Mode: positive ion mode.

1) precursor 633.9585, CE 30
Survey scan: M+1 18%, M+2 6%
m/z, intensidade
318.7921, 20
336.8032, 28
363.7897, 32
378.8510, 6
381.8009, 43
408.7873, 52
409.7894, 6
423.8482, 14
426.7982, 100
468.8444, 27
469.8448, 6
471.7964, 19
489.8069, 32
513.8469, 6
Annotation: Likely inorganic or metal-containing ion. RT = 3520 s

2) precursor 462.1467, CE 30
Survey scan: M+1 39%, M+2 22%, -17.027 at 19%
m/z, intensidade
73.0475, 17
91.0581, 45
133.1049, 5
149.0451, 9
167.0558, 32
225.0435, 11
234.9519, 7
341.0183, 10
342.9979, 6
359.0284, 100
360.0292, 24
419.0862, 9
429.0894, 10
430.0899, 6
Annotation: Likely siloxane background ion. RT = 3520 s

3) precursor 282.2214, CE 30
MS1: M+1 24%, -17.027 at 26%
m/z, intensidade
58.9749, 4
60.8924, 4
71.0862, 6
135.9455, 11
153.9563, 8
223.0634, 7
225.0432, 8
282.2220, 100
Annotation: Likely siloxane background ion. RT = 3520 s

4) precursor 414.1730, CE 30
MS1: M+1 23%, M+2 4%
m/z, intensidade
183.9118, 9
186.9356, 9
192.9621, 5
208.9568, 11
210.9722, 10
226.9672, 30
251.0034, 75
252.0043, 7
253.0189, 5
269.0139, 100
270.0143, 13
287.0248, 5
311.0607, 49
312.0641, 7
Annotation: Probably not a sample metabolite as such: iron adduct ion, FeC16H38O6S+. RT = 3522 s

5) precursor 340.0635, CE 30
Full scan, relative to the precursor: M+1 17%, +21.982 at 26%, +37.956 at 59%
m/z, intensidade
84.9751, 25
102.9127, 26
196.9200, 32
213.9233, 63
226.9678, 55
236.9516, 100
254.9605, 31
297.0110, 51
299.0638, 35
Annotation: Likely inorganic or metal-containing ion. RT = 3516 s

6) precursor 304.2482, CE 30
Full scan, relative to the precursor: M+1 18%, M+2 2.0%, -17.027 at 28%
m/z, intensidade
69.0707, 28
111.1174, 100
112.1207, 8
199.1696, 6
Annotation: Likely 2,2,4-Trimethyl-1,3-pentadienol diisobutyrate, CC(C)C(=O)OCC(C)(C)C(OC(=O)C(C)C)C(C)C (C16H30O4, [M+NH4]+). RT = 3529 s.
Ranked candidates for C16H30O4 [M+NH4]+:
  2,2,4-Trimethyl-1,3-pentadienol diisobutyrate, CC(C)C(=O)OCC(C)(C)C(OC(=O)C(C)C)C(C)C, p=87%
  (3-butanoyloxy-2,2,4-trimethylpentyl) butanoate, CCCC(=O)OCC(C)(C)C(OC(=O)CCC)C(C)C, p=4%
  other, p=9%
Peaks:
  69.0707 C5H9+
  111.1174 C8H15+
  199.1696 C12H23O2+

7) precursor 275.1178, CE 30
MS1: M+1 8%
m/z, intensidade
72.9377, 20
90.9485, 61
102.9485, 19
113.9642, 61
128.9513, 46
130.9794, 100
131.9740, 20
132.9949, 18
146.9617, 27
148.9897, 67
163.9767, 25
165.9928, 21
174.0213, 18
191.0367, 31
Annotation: Probably not a sample metabolite as such: iron adduct ion, FeC11H25NO3+. RT = 3522 s

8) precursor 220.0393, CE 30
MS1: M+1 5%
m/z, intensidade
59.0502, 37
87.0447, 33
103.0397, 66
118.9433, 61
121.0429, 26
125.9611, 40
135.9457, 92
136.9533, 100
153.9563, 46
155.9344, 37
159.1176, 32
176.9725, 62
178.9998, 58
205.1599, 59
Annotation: Probably not a sample metabolite as such: iron adduct ion, FeC7H16O4+. RT = 3520 s

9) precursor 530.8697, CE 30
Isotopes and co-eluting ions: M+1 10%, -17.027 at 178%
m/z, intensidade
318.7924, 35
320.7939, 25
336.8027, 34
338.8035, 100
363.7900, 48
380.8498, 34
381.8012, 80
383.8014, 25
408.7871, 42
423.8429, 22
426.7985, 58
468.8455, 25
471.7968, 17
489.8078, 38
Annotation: Likely inorganic or metal-containing ion. RT = 3525 s

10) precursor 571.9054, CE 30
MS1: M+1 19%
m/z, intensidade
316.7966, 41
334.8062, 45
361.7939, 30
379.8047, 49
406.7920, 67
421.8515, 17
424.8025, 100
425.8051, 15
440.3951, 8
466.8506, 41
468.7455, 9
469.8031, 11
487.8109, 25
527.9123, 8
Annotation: Likely inorganic or metal-containing ion. RT = 3513 s

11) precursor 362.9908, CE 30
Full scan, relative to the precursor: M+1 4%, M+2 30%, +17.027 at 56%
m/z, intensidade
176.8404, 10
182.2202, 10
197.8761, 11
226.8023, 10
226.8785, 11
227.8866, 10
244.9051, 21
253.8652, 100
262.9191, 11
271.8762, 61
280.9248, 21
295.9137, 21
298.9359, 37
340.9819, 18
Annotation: Likely inorganic or metal-containing ion. RT = 3518 s

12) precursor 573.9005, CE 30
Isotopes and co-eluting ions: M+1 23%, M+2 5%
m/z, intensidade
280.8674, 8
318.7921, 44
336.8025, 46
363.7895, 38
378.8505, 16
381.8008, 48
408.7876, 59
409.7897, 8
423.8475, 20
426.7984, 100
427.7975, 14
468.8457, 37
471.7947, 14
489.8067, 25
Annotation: Likely inorganic or metal-containing ion. RT = 3522 s

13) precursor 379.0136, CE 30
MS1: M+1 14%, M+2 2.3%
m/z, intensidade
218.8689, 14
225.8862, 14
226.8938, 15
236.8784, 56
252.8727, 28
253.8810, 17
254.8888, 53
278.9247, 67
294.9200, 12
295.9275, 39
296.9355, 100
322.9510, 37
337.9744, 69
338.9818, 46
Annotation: Likely inorganic or metal-containing ion. RT = 3527 s

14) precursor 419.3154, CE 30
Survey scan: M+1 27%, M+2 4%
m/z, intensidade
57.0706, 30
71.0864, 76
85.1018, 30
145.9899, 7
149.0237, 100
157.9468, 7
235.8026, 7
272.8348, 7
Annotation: Likely formula C26H42O4 ([M+H]+, ion C26H43O4+). RT = 3525 s.
Ranked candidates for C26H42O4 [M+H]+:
  Diisononyl phthalate, CC(C)CCCCCCOC(=O)c1ccccc1C(=O)OCCCCCCC(C)C, p=30%
  Bis(3,5,5-trimethylhexyl) phthalate, CC(CCOC(=O)c1ccccc1C(=O)OCCC(C)CC(C)(C)C)CC(C)(C)C, p=5%
  bis(2,4-dimethylheptyl) benzene-1,2-dicarboxylate, CCCC(C)CC(C)COC(=O)c1ccccc1C(=O)OCC(C)CC(C)CCC, p=3%
  other, p=62%
Peaks:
  57.0706 C4H9+
  71.0864 C5H11+
  85.1018 C6H13+
  149.0237 C8H5O3+

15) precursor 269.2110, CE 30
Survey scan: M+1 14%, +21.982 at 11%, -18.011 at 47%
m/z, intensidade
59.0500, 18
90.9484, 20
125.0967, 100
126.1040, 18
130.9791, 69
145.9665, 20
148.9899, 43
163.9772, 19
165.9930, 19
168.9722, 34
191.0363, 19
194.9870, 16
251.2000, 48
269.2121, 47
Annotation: Ion formula C16H29O3+; adduct and structure open. This ion alone may not settle the call. Some main peaks are unassigned, so the spectrum may be mixed. RT = 3514 s

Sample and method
Source given for the study: Reticulitermes speratus
Acquired on: Q Exactive
Run details: organism: Reticulitermes speratus; tissue: Primary king midgut content; sex: male
